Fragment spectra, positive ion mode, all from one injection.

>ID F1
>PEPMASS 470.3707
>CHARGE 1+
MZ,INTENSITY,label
85.1021,19,C6H13+
87.0450,4,C4H7O2+
89.0606,100,C4H9O2+
117.0917,10,C6H13O2+
123.0811,7,C8H11O+
127.1488,5,C9H19+
133.0865,57,C6H13O3+
171.1750,4,
177.1129,17,C8H17O4+
215.2013,8,C13H27O2+
221.1393,3,
259.2276,6,
327.2021,11,C14H31O8+ (loss of C9H21N)
453.3436,15,C23H49O8+ (loss of NH3)
Interpretation: [M+NH4]+ of C23H48O8; best candidate, uncertain: CCCCCCCCCOCCOCCOCCOCCOCCOCCOCCO. (p = 0.62). RT 7.0 min.
Ranked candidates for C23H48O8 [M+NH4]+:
  CCCCCCCCCOCCOCCOCCOCCOCCOCCOCCO 0.62
  something else 0.38

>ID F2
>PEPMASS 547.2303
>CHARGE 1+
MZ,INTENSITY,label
93.0706,8,C7H9+
101.0606,7,C5H9O2+
121.1017,9,C9H13+
123.0812,16,C8H11O+
177.0894,12,
181.1344,28,C10H17N2O+
229.1184,100,C10H17N2O4+
243.1333,17,
247.1294,13,C10H19N2O5+
323.1600,32,
341.1725,10,C16H25N2O6+
407.2206,24,C21H31N2O6+ (loss of C6H4O4)
429.2052,10,C23H29N2O6+ (loss of C4H6O4)
547.2376,35,precursor
Interpretation: Tentative composition C27H35N2O10+. (p = 0.88). RT 7.0 min.

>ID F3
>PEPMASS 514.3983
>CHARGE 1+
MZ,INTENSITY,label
85.1021,18,C6H13+
87.0449,5,C4H7O2+
89.0606,100,C4H9O2+
95.0864,4,
117.0918,7,C6H13O2+
127.1489,3,
133.0866,55,C6H13O3+
171.1749,4,C11H23O+
177.1129,17,C8H17O4+
215.2015,9,C13H27O2+
221.1396,3,
259.2278,6,C15H31O3+
371.2284,7,C16H35O9+ (loss of C9H21N)
497.3705,11,C25H53O9+ (loss of NH3)
Interpretation: [M+NH4]+ of C25H52O9; best candidate, uncertain: CCCCCCCCCOCCOCCOCCOCCOCCOCCOCCOCCO. (p = 0.63). RT 7.0 min.
Ranked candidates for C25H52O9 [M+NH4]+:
  CCCCCCCCCOCCOCCOCCOCCOCCOCCOCCOCCO 0.63
  something else 0.37

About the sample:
Listed for the study as a whole: Epicoccum, Bacillus
Instrument: Q Exactive
Study design: Crude extracts of fungal and bacterial strains isolated from citrus trees under high citrus greening (HLB) pressure were profiled by LC-MS. All strains inhibited Liberibacter crescens in vitro. The design has no replicated comparison groups.
Preparation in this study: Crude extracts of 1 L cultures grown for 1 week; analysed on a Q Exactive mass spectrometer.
Material: crude extract of culture
Time: 1 week
Dataset: Florida Citrus Strains crude extracts - 02212020
Tags: citrus
